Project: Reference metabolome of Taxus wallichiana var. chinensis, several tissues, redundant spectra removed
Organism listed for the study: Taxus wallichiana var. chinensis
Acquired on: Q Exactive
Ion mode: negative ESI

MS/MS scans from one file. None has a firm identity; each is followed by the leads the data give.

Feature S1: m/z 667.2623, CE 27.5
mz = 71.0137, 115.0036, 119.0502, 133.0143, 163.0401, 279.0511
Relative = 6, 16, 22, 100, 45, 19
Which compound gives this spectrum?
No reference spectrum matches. Candidate ion formulas, none certain: C32H43O15-, score 0.40. Small ions: 115.0036 C4H3O4-, 71.0137 C3H3O2-.

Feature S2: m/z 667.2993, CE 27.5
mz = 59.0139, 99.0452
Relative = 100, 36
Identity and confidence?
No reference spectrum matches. Formula: undetermined. Small ions: 99.0452 C5H7O2-, 59.0139 C2H3O2-.

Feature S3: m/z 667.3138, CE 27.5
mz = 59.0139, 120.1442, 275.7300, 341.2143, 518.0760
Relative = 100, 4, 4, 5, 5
assignment = C2H3O2-, -, -, -, -
Identity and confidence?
Ion formula probably C38H43N4O7-. Confidence 0.50.

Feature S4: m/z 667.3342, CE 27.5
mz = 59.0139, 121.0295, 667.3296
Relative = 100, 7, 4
assignment = C2H3O2-, C7H5O2-, C34H51O13- (precursor)
Identity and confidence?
Ion formula probably C34H51O13-. Confidence 0.84.

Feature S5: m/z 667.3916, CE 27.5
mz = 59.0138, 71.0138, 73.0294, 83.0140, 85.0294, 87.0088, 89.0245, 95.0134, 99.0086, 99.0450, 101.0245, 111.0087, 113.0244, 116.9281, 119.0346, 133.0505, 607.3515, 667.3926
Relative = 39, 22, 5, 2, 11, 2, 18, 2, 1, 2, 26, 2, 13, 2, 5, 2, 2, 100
assignment = C2H3O2-, C3H3O2-, C3H5O2-, C4H3O2-, C4H5O2-, C3H3O3-, C3H5O3-, C5H3O2-, -, C5H7O2-, C4H5O3-, C5H3O3-, C5H5O3-, -, C4H7O4-, C5H9O4-, -, C32H59O14- (precursor)
Annotation?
Ion formula probably C32H59O14-.

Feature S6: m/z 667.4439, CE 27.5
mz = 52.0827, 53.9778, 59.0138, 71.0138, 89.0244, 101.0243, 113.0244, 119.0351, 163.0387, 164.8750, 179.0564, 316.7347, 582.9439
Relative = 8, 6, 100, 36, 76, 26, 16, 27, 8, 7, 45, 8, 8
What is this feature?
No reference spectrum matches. Candidate ion formulas, none certain: C38H59N4O6-, score 0.09. Small ions: 119.0351 C4H7O4-, 113.0244 C5H5O3-, 101.0243 C4H5O3-, 89.0244 C3H5O3-, 71.0138 C3H3O2-, 59.0138 C2H3O2-.

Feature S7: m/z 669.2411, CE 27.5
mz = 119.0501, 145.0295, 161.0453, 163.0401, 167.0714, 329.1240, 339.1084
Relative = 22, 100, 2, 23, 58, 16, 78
assignment = C8H7O-, C9H5O2-, -, C9H7O3-, C9H11O3-, C15H21O8-, C16H19O8-
Annotation?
Ion formula probably C31H41O16-. Confidence 0.81.

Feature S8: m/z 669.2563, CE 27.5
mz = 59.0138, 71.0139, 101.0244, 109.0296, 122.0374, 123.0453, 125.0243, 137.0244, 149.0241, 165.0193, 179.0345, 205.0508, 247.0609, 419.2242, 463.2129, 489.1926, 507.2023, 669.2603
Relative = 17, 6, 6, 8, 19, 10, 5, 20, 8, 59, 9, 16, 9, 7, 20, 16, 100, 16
assignment = C2H3O2-, C3H3O2-, C4H5O3-, C6H5O2-, C7H6O2-•, C7H7O2-, C6H5O3-, C7H5O3-, C8H5O3-, C8H5O4-, C9H7O4-, C11H9O4-, C13H11O5-, C27H31O4-, C28H31O6-, C29H29O7-, C29H31O8-, C35H41O13- (precursor)
Annotation?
Ion formula probably C35H41O13-. Confidence 0.58.
